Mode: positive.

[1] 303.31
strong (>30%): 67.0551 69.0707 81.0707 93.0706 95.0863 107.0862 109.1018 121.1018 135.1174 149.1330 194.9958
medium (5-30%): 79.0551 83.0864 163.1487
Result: Small ions: 95.0863 C7H11+, 93.0706 C7H9+, 83.0864 C6H11+, 81.0707 C6H9+, 79.0551 C6H7+, 69.0707 C5H9+, 67.0551 C5H7+. Retention 459 s.

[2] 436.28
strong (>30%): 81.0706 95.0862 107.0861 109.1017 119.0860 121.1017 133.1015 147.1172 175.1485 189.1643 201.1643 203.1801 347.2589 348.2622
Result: Small ions: 119.0860 C9H11+, 109.1017 C8H13+, 107.0861 C8H11+, 95.0862 C7H11+, 81.0706 C6H9+. Retention 436 s.

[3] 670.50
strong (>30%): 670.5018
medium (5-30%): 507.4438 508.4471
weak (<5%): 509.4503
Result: Unassigned. Retention 458 s.

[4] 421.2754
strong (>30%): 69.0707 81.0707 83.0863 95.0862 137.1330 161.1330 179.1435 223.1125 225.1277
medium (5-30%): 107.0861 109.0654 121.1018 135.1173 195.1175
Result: Small ions: 137.1330 C10H17+, 109.0654 C7H9O+, 107.0861 C8H11+, 95.0862 C7H11+, 83.0863 C6H11+, 81.0707 C6H9+, 69.0707 C5H9+. Retention 437 s.

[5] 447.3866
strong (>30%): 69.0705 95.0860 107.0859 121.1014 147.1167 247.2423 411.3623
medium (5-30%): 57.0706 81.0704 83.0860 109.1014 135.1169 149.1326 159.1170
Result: Small ions: 149.1326 C11H17+, 109.1014 C8H13+, 107.0859 C8H11+, 95.0860 C7H11+, 83.0860 C6H11+, 81.0704 C6H9+, 69.0705 C5H9+, 57.0706 C4H9+. Retention 442 s.

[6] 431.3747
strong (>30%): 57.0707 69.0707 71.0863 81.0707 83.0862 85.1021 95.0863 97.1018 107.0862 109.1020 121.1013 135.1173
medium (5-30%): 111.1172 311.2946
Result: Small ions: 111.1172 C8H15+, 109.1020 C8H13+, 107.0862 C8H11+, 97.1018 C7H13+, 95.0863 C7H11+, 85.1021 C6H13+, 83.0862 C6H11+, 81.0707 C6H9+, 71.0863 C5H11+, 69.0707 C5H9+, 57.0707 C4H9+. Retention 438 s.

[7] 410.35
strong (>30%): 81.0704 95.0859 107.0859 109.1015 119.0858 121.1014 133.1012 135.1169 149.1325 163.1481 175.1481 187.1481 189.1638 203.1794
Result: Composition C29H45O+; not identified further. The selected precursor is its M+1 isotope peak. Retention 445 s.

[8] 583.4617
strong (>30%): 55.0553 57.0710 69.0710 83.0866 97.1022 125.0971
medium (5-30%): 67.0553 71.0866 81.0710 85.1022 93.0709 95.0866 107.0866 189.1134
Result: Small ions: 125.0971 C8H13O+, 107.0866 C8H11+, 97.1022 C7H13+, 95.0866 C7H11+, 93.0709 C7H9+, 85.1022 C6H13+, 83.0866 C6H11+, 81.0710 C6H9+. Retention 466 s.

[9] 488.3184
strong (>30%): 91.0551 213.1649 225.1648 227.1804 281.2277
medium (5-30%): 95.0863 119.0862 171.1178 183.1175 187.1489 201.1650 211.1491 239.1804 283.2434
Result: Small ions: 171.1178 C13H15+, 119.0862 C9H11+, 95.0863 C7H11+, 91.0551 C7H7+. Retention 472 s.

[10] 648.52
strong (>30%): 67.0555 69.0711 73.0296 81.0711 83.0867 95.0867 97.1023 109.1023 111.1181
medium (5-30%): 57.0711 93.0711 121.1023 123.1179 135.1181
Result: No annotation. Retention 458 s.

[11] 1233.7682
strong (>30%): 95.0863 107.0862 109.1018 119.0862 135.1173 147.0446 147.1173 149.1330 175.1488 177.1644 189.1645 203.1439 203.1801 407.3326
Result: Small ions: 149.1330 C11H17+, 119.0862 C9H11+, 109.1018 C8H13+, 107.0862 C8H11+, 95.0863 C7H11+. Retention 440 s.

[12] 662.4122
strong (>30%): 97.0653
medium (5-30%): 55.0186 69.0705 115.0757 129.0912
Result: Small ions: 115.0757 C6H11O2+, 97.0653 C6H9O+, 69.0705 C5H9+, 55.0186 C3H3O+. Retention 444 s.

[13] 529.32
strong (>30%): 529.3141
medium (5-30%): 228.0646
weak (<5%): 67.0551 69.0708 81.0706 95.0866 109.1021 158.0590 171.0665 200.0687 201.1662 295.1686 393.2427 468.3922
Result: Small ions: 109.1021 C8H13+, 95.0866 C7H11+, 81.0706 C6H9+, 69.0708 C5H9+, 67.0551 C5H7+. Retention 471 s.

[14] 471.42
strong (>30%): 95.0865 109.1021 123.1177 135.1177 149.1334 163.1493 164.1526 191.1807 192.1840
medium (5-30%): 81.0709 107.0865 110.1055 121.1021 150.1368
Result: Small ions: 163.1493 C12H19+, 149.1334 C11H17+, 109.1021 C8H13+, 107.0865 C8H11+, 95.0865 C7H11+, 81.0709 C6H9+. Retention 470 s.

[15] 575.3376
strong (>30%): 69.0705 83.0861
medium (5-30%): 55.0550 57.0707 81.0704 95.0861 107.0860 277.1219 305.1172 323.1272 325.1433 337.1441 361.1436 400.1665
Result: Small ions: 107.0860 C8H11+, 95.0861 C7H11+, 83.0861 C6H11+, 81.0704 C6H9+, 69.0705 C5H9+, 57.0707 C4H9+, 55.0550 C4H7+. Retention 444 s.

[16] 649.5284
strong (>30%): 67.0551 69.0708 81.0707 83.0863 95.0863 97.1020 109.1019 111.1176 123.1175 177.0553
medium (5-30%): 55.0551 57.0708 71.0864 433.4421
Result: Small ions: 111.1176 C8H15+, 109.1019 C8H13+, 97.1020 C7H13+, 95.0863 C7H11+, 83.0863 C6H11+, 81.0707 C6H9+, 71.0864 C5H11+, 69.0708 C5H9+, 67.0551 C5H7+, 57.0708 C4H9+, 55.0551 C4H7+. Retention 453 s.

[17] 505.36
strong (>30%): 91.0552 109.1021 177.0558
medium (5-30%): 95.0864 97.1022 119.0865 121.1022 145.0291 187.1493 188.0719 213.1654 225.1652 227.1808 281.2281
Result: Small ions: 119.0865 C9H11+, 109.1021 C8H13+, 97.1022 C7H13+, 95.0864 C7H11+, 91.0552 C7H7+. Retention 473 s.

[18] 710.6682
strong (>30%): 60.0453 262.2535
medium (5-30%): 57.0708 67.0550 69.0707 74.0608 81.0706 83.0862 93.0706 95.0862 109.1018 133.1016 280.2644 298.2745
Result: Small ions: 109.1018 C8H13+, 95.0862 C7H11+, 93.0706 C7H9+, 83.0862 C6H11+, 81.0706 C6H9+, 74.0608 C3H8NO+, 69.0707 C5H9+, 67.0550 C5H7+, 60.0453 C2H6NO+, 57.0708 C4H9+. Retention 471 s.

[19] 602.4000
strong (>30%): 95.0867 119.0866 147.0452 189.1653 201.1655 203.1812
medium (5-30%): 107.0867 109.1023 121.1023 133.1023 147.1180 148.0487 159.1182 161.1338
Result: Small ions: 119.0866 C9H11+, 109.1023 C8H13+. Retention 448 s.

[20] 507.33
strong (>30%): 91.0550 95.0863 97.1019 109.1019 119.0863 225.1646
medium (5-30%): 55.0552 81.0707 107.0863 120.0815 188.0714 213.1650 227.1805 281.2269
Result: Small ions: 120.0815 C8H10N+, 119.0863 C9H11+, 109.1019 C8H13+, 107.0863 C8H11+, 97.1019 C7H13+, 95.0863 C7H11+, 91.0550 C7H7+, 81.0707 C6H9+, 55.0552 C4H7+. Retention 472 s.

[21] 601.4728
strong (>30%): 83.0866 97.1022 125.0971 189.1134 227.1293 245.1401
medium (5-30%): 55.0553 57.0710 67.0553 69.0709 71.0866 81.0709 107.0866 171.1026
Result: Small ions: 171.1026 C9H15O3+, 125.0971 C8H13O+, 107.0866 C8H11+, 97.1022 C7H13+, 81.0709 C6H9+. Retention 467 s.

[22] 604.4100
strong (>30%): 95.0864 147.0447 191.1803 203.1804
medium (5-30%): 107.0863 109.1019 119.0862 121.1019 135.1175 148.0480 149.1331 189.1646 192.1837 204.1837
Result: Small ions: 149.1331 C11H17+, 119.0862 C9H11+, 109.1019 C8H13+, 107.0863 C8H11+, 95.0864 C7H11+. Retention 451 s.

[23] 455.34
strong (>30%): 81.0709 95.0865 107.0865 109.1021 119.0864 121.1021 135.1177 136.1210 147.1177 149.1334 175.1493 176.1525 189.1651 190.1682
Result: Small ions: 149.1334 C11H17+, 119.0864 C9H11+, 109.1021 C8H13+, 107.0865 C8H11+, 95.0865 C7H11+, 81.0709 C6H9+. Retention 440 s.

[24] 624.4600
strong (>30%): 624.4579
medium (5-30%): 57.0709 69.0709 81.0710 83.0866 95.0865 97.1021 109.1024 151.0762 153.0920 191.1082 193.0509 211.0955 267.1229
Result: Small ions: 153.0920 C9H13O2+, 97.1021 C7H13+, 95.0865 C7H11+, 83.0866 C6H11+. Retention 467 s.

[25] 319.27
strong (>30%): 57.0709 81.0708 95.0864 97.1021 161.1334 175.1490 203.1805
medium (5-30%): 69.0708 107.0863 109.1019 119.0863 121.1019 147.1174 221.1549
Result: Small ions: 119.0863 C9H11+, 109.1019 C8H13+, 107.0863 C8H11+, 97.1021 C7H13+, 95.0864 C7H11+, 81.0708 C6H9+, 69.0708 C5H9+, 57.0709 C4H9+. Retention 455 s.

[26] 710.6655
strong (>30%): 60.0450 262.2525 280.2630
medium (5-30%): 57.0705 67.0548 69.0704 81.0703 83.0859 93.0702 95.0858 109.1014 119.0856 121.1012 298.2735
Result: Small ions: 119.0856 C9H11+, 109.1014 C8H13+, 95.0858 C7H11+, 93.0702 C7H9+, 83.0859 C6H11+, 81.0703 C6H9+, 69.0704 C5H9+, 67.0548 C5H7+, 60.0450 C2H6NO+, 57.0705 C4H9+. Retention 433 s.

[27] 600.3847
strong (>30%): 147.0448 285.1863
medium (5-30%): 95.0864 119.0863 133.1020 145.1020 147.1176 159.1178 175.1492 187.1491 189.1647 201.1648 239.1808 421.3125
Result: Small ions: 119.0863 C9H11+, 95.0864 C7H11+. Retention 447 s.

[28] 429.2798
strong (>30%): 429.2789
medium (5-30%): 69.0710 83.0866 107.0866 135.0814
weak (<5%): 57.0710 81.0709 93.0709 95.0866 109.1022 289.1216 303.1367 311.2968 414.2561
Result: Small ions: 135.0814 C9H11O+, 109.1022 C8H13+, 107.0866 C8H11+, 95.0866 C7H11+, 93.0709 C7H9+, 83.0866 C6H11+, 81.0709 C6H9+. Retention 436 s.

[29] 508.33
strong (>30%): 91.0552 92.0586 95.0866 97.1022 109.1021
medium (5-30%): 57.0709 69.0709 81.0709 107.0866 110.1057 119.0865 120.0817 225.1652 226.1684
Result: Small ions: 120.0817 C8H10N+, 119.0865 C9H11+, 109.1021 C8H13+, 107.0866 C8H11+, 97.1022 C7H13+, 95.0866 C7H11+, 91.0552 C7H7+, 81.0709 C6H9+, 69.0709 C5H9+. Retention 473 s.

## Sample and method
Sample origin: Euphorbiaceae
MS platform: Q-Exactive Plus
Study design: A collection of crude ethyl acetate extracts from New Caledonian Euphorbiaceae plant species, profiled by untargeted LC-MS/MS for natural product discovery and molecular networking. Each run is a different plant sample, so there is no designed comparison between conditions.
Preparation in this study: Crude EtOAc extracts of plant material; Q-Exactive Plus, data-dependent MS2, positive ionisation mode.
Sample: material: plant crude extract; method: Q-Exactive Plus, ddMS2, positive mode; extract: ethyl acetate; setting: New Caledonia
Dataset: New Caledonian Euphorbiaceae part1
